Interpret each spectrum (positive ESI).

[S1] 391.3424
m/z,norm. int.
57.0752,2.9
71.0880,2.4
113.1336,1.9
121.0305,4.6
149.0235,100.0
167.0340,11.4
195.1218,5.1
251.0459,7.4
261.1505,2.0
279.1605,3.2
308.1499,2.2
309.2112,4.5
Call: Composition C22H47O5+; not identified further. This ion alone may not settle the call. RT 157 s.

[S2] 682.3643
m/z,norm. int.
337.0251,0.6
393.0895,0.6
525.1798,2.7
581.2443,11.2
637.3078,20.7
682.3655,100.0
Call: Ranked ion formulas (unconfirmed): C31H56NO15+, score 0.23. Mass differences fit C2H7N to 637.3078. RT 161 s.

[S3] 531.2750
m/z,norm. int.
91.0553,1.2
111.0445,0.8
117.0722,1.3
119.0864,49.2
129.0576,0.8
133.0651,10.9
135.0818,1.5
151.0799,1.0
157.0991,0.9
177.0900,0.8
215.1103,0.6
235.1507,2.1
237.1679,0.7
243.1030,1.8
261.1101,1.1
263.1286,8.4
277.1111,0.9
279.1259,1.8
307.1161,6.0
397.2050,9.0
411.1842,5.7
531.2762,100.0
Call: Tentative composition C33H39O6+. This ion alone may not settle the call. Confidence 0.50. RT 165 s.
Annotated peaks: 119.0864: C9H11+; 133.0651: C9H9O+; 235.1507: C18H19+; 263.1286: C15H19O4+; 397.2050: C24H29O5+; 411.1842: C24H27O6+; 531.2762: precursor

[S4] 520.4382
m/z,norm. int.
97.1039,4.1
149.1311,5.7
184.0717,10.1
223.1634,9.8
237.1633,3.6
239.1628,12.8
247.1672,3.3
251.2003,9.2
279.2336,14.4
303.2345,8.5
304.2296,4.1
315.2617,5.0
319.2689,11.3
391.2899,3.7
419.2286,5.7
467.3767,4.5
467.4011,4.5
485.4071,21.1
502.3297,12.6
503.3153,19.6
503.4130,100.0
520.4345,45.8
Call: Ranked ion formulas (unconfirmed): C32H58NO4+, score 0.74; C29H62NO4S+, score 0.26. The first would be C32H54O4 as [M+NH4]+. Assuming C32H58NO4+: main product ions: 503.4130 C32H55O4+, 304.2296 C19H30NO2+, 303.2345 C20H31O2+, 279.2336 C18H31O2+, 251.2003 C16H27O2+. Mass differences fit NH3 to 503.4130. RT 168 s.

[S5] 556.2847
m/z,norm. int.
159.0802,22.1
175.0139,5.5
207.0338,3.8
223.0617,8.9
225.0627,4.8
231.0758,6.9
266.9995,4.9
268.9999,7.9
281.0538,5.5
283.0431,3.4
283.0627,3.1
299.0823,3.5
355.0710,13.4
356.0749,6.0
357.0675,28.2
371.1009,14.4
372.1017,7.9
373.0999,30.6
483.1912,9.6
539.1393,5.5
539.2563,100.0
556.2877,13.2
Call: Ranked ion formulas (unconfirmed): C30H39FN3O6+, score 0.15. Mass differences fit NH3 to 539.2563. RT 171 s.

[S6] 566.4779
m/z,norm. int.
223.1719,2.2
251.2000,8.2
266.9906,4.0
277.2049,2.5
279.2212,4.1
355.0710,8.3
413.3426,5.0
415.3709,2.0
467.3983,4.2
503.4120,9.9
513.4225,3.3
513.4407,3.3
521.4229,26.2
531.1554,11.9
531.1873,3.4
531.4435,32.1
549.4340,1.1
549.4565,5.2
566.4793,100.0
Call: Tentative composition C34H64NO5+. A better scan would help confirm this. Confidence 0.78. RT 176 s.
Annotated peaks: 251.2000: C16H27O2+; 279.2212: C17H29NO2+•; 503.4120: C32H55O4+; 521.4229: C32H57O5+; 531.4435: C34H59O4+; 549.4565: C34H61O5+; 566.4793: precursor

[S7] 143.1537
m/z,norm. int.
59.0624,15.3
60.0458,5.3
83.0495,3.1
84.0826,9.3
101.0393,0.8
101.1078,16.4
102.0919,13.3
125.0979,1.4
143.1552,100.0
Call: Mass differences fit C3H6 to 101.1078. Low-mass fragments fit 101.1078 C5H13N2+. RT 177 s.

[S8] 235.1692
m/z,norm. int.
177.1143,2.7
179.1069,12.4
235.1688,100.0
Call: Tentatively 3,5-Ditert-butyl-4-hydroxybenzaldehyde, CC(C)(C)c1cc(C=O)cc(C(C)(C)C)c1O (C15H22O2, [M+H]+). A better scan would help confirm this. Confidence 0.64. RT 178 s.
Ranked candidates for C15H22O2 [M+H]+: 3,5-Ditert-butyl-4-hydroxybenzaldehyde, CC(C)(C)c1cc(C=O)cc(C(C)(C)C)c1O 0.64; 3,5-Di-tert-butylsalicylaldehyde, CC(C)(C)c1cc(C=O)c(O)c(C(C)(C)C)c1 0.13; other 0.23
Annotated peaks: 179.1069: C11H15O2+; 235.1688: precursor

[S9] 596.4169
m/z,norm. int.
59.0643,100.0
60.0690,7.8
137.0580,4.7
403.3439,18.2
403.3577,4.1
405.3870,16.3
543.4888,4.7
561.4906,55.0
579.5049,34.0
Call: Composition C33H58NO8+; not identified further. A better scan would help confirm this. RT 179 s.

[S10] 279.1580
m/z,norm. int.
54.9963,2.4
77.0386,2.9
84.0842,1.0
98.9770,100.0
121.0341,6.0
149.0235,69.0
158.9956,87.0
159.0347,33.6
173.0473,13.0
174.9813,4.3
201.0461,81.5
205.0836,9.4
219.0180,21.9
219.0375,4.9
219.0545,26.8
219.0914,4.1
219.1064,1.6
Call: Reads as calcium adduct ion (CaC10H27N2O4+). Confidence 0.73. RT 180 s.

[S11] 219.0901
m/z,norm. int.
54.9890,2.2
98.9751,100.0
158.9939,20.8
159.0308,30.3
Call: Reads as metal adduct ion. Confidence 0.71. RT 183 s.

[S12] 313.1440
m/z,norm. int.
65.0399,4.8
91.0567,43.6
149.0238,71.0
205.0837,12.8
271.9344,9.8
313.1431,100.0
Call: [M+H]+ of C19H20O4; probably Benzyl butyl phthalate, CCCCOC(=O)c1ccccc1C(=O)OCc1ccccc1 or a near isomer. A better scan would help confirm this. Confidence 0.85. RT 183 s.
Ranked candidates for C19H20O4 [M+H]+: Benzyl butyl phthalate, CCCCOC(=O)c1ccccc1C(=O)OCc1ccccc1 0.85; other 0.15
Annotated peaks: 65.0399: C5H5+; 149.0238: C8H5O3+; 313.1431: precursor

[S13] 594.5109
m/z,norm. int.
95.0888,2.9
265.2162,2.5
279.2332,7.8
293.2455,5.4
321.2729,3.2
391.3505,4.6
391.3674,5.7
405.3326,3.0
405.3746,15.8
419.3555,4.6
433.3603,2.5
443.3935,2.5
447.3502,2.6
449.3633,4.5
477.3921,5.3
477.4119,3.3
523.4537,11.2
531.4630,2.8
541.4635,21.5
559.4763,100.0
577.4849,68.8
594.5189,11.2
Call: Likely formula C36H64O5 ([M+NH4]+, ion C36H68NO5+). Confidence 0.86. RT 184 s.
Annotated peaks: 279.2332: C18H31O2+; 405.3746: C27H49O2+; 419.3555: C27H47O3+; 449.3633: C28H49O4+; 523.4537: C36H59O2+; 541.4635: C36H61O3+; 559.4763: C36H63O4+; 577.4849: C36H65O5+

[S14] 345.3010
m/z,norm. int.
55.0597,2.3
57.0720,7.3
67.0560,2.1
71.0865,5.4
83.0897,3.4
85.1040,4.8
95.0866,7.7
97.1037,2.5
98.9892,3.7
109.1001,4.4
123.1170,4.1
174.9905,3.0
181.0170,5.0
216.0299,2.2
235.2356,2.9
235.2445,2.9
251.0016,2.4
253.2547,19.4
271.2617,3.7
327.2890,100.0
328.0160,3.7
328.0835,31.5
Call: A weak lead: MG 17:0, C20H40O4, [M+H]+. A better scan would help confirm this. Confidence 0.50. RT 186 s.
Annotated peaks: 71.0865: C5H11+; 95.0866: C7H11+; 123.1170: C9H15+; 253.2547: C17H33O+; 327.2890: C20H39O3+

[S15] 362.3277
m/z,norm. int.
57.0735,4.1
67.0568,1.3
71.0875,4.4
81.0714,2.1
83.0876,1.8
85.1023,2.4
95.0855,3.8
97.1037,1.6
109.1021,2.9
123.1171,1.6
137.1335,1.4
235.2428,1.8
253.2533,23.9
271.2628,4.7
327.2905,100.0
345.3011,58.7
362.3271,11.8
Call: Probably MG 17:0, C20H40O4, as [M+NH4]+. Confidence 0.83. RT 186 s.
Annotated peaks: 253.2533: C17H33O+; 271.2628: C17H35O2+; 327.2905: C20H39O3+; 345.3011: C20H41O4+; 362.3271: precursor

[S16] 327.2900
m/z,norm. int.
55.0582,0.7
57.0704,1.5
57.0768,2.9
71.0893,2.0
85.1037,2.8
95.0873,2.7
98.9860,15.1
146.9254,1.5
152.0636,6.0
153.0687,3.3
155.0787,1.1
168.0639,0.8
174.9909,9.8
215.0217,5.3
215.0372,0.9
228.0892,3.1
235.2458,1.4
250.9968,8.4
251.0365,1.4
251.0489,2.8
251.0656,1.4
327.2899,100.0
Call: Tentative composition C20H39O3+. This ion alone may not settle the call. RT 188 s.

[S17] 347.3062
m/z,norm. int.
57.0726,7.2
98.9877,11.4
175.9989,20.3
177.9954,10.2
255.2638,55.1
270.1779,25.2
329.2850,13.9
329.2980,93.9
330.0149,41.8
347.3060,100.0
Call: Tentative composition C22H39N2O+. RT 188 s.

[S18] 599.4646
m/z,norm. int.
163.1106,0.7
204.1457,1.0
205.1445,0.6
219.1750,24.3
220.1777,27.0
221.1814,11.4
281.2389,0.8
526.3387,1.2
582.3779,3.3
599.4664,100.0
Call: Tentative composition C36H64NaO5+. This ion alone may not settle the call. RT 189 s.

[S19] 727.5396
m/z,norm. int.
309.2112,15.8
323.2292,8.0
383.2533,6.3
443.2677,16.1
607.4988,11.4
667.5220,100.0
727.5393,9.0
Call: Ranked ion formulas (unconfirmed): C40H76N2O7P+, score 0.16. Mass differences fit C2H4O2 to 667.5220. RT 190 s.

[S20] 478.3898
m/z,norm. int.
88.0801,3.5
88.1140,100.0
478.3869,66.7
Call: Composition C29H52NO4+; not identified further. A better scan would help confirm this. RT 201 s.

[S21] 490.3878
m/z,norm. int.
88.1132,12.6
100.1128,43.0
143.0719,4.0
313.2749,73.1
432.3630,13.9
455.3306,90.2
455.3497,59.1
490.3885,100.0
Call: Tentative composition C30H52NO4+. A better scan would help confirm this. RT 201 s.

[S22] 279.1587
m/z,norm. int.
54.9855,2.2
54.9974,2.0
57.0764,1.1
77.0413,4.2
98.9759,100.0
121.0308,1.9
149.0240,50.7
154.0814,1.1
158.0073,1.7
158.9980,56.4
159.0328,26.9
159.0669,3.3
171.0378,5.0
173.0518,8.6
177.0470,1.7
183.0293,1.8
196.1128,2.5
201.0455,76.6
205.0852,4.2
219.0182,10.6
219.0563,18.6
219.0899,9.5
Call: Reads as calcium adduct ion (CaC10H27N2O4+). Confidence 0.73. RT 203 s.

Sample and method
Method: positive ion mode
Run type: pooled QC
Study: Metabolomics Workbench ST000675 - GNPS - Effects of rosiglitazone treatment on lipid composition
